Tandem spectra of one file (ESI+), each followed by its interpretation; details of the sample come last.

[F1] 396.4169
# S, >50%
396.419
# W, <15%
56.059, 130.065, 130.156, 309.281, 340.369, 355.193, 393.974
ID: Composition C26H54NO+; not identified further. This scan alone may not settle the call. RT 3.6 min.

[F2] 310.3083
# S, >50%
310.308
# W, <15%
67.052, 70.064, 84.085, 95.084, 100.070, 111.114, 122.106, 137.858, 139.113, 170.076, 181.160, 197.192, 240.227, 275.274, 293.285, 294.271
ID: Ion formula probably C20H40NO+. RT 3.3 min.

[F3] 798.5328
# S, >50%
798.539 [C43H76NO12+ precursor]
# M, 15-50%
671.446 [C40H63O8+ loss of C3H13NO4], 731.474 [C42H67O10+ loss of CH9NO2], 732.477
# W, <15%
125.095 [C8H13O+], 185.119, 303.195 [C19H27O3+], 391.249 [C23H35O5+], 429.295 [C27H41O4+], 463.294, 503.340 [C30H47O6+], 529.344, 672.452, 673.453, 713.458 [C42H65O9+ loss of CH11NO3], 714.470 [C38H68NO11+ loss of C5H8O], 733.480, 749.489
ID: Composition C43H76NO12+; not identified further. This scan alone may not settle the call. (p = 0.90). RT 3.2 min.

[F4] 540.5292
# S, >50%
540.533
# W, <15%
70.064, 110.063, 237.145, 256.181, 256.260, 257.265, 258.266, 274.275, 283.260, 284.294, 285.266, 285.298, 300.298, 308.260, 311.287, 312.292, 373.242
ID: Composition C34H70NO3+; not identified further. This scan alone may not settle the call. RT 3.6 min.

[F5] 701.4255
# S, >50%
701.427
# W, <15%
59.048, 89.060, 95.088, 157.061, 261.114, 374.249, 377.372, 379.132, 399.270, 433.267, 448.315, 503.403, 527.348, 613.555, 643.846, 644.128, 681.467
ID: Fragments with one fitting formula: 89.060 C4H9O2+, 59.048 C3H7O+. Possible markers: 89.060 (polyethylene glycol unit). RT 3.4 min.

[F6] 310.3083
# S, >50%
56.049 [C3H6N+], 70.066 [C4H8N+]
# M, 15-50%
53.038 [C4H5+], 55.053 [C4H7+], 67.052, 69.068 [C5H9+], 71.070, 72.081 [C4H10N+], 73.082, 161.844
# W, <15%
57.071 [C4H9+], 82.064 [C5H8N+], 84.080 [C5H10N+], 96.079 [C6H10N+], 108.079 [C7H10N+], 109.083, 114.090 [C6H12NO+ loss of C14H28], 196.203
ID: Tentatively the lipid FA 20:1 amide (C20H39NO, [M+H]+). This scan alone may not settle the call. (p = 0.64). RT 3.2 min.

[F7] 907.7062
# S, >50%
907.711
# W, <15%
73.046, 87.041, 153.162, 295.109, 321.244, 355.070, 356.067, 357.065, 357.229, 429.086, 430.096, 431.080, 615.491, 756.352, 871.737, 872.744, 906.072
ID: Fragments with one fitting formula: 153.162 C11H21+. RT 3.5 min.

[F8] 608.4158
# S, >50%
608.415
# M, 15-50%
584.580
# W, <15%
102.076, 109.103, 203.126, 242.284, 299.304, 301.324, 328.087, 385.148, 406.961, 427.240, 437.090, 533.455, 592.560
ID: Ion formula probably C36H60NNaO3P+. This ion alone may not settle the call. RT 3.6 min.

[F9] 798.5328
# S, >50%
798.534 [C43H76NO12+ precursor]
# M, 15-50%
431.522
# W, <15%
175.131 [C9H19O3+], 250.206, 335.209, 533.336, 654.468 [C40H64NO6+ loss of C3H12O6], 671.444 [C40H63O8+ loss of C3H13NO4], 713.474 [C39H69O11+ loss of C4H7NO], 714.459 [C41H64NO9+ loss of C2H12O3], 733.472, 783.823
ID: Ion formula probably C43H76NO12+. This scan alone may not settle the call. (p = 0.90). RT 3.3 min.

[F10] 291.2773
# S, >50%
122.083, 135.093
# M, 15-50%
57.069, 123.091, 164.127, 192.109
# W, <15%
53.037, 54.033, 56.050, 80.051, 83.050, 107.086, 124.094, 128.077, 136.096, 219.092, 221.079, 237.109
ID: Formula candidates: C19H35N2+ (55% of fragment height). The first would be C19H34N2 as [M+H]+. If C19H35N2+: assigned ions: 135.093 C8H11N2+, 123.091 C7H11N2+, 107.086 C8H11+, 57.069 C4H9+, 56.050 C3H6N+, 54.033 C3H4N+, 53.037 C4H5+. RT 3.3 min.

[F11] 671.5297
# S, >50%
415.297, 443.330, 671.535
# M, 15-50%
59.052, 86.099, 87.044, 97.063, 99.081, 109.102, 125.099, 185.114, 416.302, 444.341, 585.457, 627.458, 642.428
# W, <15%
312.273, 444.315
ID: Fragments with one fitting formula: 109.102 C8H13+, 87.044 C4H7O2+. RT 3.5 min.

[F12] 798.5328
# S, >50%
185.114, 731.461, 731.488 [C39H71O12+ loss of C4H5N], 798.544
# M, 15-50%
87.042, 285.290, 331.215, 504.334 [C29H46NO6+], 529.344, 663.475 [C39H67O8+ loss of C4H9NO4], 671.441 [C36H63O11+ loss of C7H13NO], 671.470 [C37H67O10+ loss of C6H9NO2], 673.449 [C36H65O11+ loss of C7H11NO], 713.494, 714.508 [C39H72NO10+ loss of C4H4O2], 728.019, 732.469 [C41H66NO10+ loss of C2H10O2], 750.487
ID: Composition C43H76NO12+; not identified further. This scan alone may not settle the call. (p = 0.90). RT 3.3 min.

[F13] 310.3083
# S, >50%
310.312 [C20H40NO+ precursor]
# M, 15-50%
57.069 [C4H9+], 59.050 [C3H7O+], 69.069 [C5H9+], 71.086 [C5H11+], 83.087, 86.093, 100.071, 111.118 [C8H15+ loss of C12H25NO], 121.102, 135.118 [C10H15+ loss of C10H25NO], 177.160, 205.191, 292.297 [C20H38N+ loss of H2O]
# W, <15%
72.043 [C3H6NO+], 97.102 [C7H13+], 128.111, 212.234
ID: Tentatively the lipid FA 20:1 amide (C20H39NO, [M+H]+). (p = 0.58). RT 3.3 min.

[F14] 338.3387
# S, >50%
338.342 [C22H44NO+ precursor]
# W, <15%
100.071, 285.908, 320.329 [C22H42N+ loss of H2O]
ID: Ion formula probably C22H44NO+. (p = 0.60). RT 3.5 min.

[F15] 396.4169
# S, >50%
396.418 [C26H54NO+ precursor]
# W, <15%
57.069 [C4H9+], 130.066, 130.158 [C8H20N+], 202.220, 253.912, 258.272, 284.292 [C18H38NO+ loss of C8H16], 310.324, 340.355 [C22H46NO+ loss of C4H8], 376.802
ID: Ion C26H54NO+, likely [M+H]+ of C26H53NO; structure open. This scan alone may not settle the call. (p = 0.83). RT 3.6 min.
Structure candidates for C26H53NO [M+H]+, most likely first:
  N,N-dibutyloctadecanamide, CCCCCCCCCCCCCCCCCC(=O)N(CCCC)CCCC, p=0.28
  N,N-bis(2-methylpropyl)octadecanamide, CCCCCCCCCCCCCCCCCC(=O)N(CC(C)C)CC(C)C, p=0.06
  other, p=0.66

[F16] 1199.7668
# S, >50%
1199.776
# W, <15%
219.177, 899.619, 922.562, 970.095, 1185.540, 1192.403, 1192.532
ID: Ion formula probably C73H108NaO12+. This scan alone may not settle the call. RT 3.4 min.

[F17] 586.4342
# S, >50%
474.312 [C28H45NO3P+ loss of C8H16], 530.376 [C32H53NO3P+ loss of C4H8], 531.379, 586.437 [C36H61NO3P+ precursor]
# M, 15-50%
203.125, 226.220, 283.272, 306.130, 362.180, 475.314
# W, <15%
418.241, 419.267 [C25H40O3P+ loss of C11H21N], 473.977, 476.321, 485.372, 532.375, 550.026, 569.512
ID: Ion C36H61NO3P+, likely [M+H]+ of C36H60NO3P; structure open. This scan alone may not settle the call. (p = 0.77). RT 3.6 min.
Structure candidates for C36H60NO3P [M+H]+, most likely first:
  CCCCN(CCCC)P(=O)(Oc1ccc(C(C)(C)C)cc1C(C)(C)C)Oc1ccc(C(C)(C)C)cc1C(C)(C)C (in silico), p=0.09
  CC(C)(C)c1cc(C(C)(C)C)c(OP(N)(=O)Oc2c(C(C)(C)C)cc(C(C)(C)C)cc2C(C)(C)C)c(C(C)(C)C)c1 (in silico), p=0.03
  other, p=0.88

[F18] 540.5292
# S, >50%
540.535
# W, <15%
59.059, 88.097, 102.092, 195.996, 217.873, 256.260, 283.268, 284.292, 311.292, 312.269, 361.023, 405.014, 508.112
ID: Composition C34H70NO3+; not identified further. This scan alone may not settle the call. RT 3.6 min.

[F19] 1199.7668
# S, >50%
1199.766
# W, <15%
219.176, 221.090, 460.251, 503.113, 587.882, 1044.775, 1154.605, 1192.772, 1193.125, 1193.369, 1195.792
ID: Ion formula probably C73H108NaO12+. This scan alone may not settle the call. RT 3.4 min.

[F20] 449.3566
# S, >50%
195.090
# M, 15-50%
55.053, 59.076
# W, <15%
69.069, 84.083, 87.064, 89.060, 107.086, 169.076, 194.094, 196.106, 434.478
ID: Fragments with one fitting formula: 107.086 C8H11+, 89.060 C4H9O2+, 69.069 C5H9+, 55.053 C4H7+. RT 3.3 min.

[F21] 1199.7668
# S, >50%
1199.773 [C73H108NaO12+ precursor]
# W, <15%
59.050 [C3H7O+], 117.092, 203.136, 219.171 [C13H24NaO+], 221.080, 281.047, 742.561, 883.968, 921.575, 1193.249, 1193.954
ID: [M+Na]+ of C73H108O12, probably Antioxidant 1010, CC(C)(C)c1cc(CCC(=O)OCC(COC(=O)CCc2cc(C(C)(C)C)c(O)c(C(C)(C)C)c2)(COC(=O)CCc2cc(C(C)(C)C)c(O)c(C(C)(C)C)c2)COC(=O)CCc2cc(C(C)(C)C)c(O)c(C(C)(C)C)c2)cc(C(C)(C)C)c1O. Likely class: Carboxylic acids and derivatives. This scan alone may not settle the call. (p = 0.86). RT 3.4 min.
Structure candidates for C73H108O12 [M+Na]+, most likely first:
  Antioxidant 1010, CC(C)(C)c1cc(CCC(=O)OCC(COC(=O)CCc2cc(C(C)(C)C)c(O)c(C(C)(C)C)c2)(COC(=O)CCc2cc(C(C)(C)C)c(O)c(C(C)(C)C)c2)COC(=O)CCc2cc(C(C)(C)C)c(O)c(C(C)(C)C)c2)cc(C(C)(C)C)c1O, p=0.86
  other, p=0.14

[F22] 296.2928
# S, >50%
296.292 [C19H38NO+ precursor]
# M, 15-50%
58.064 [C3H8N+]
# W, <15%
55.053 [C4H7+], 56.052, 69.068 [C5H9+], 70.064 [C4H8N+], 72.079 [C4H10N+], 73.065 [C4H9O+], 83.086 [C6H11+], 84.080 [C5H10N+], 88.079, 95.086 [C7H11+], 96.078, 97.062, 97.098, 110.099, 124.107, 268.309
ID: Composition C19H38NO+; not identified further. This scan alone may not settle the call. (p = 0.95). RT 3.2 min.

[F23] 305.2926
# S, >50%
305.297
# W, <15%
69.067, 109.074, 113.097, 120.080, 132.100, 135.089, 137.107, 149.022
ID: Fragments with one fitting formula: 137.107 C8H13N2+. RT 3.3 min.

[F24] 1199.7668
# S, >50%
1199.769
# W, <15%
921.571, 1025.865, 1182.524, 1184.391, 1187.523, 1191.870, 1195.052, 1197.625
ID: Composition C73H108NaO12+; not identified further. This scan alone may not settle the call. RT 3.4 min.

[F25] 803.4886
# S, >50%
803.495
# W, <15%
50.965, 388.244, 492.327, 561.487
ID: Ion formula probably C43H72NaO12+. This ion alone may not settle the call. (p = 0.85). RT 3.2 min.

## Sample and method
Organism: Antarctic bacteria
Instrument: Agilent QTOF
Study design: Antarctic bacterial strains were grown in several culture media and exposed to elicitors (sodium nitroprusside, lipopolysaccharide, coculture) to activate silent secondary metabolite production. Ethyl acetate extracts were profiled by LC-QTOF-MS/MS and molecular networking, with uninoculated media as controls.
Treatment: sodium nitroprusside (SNP)
Medium: YES
Dataset: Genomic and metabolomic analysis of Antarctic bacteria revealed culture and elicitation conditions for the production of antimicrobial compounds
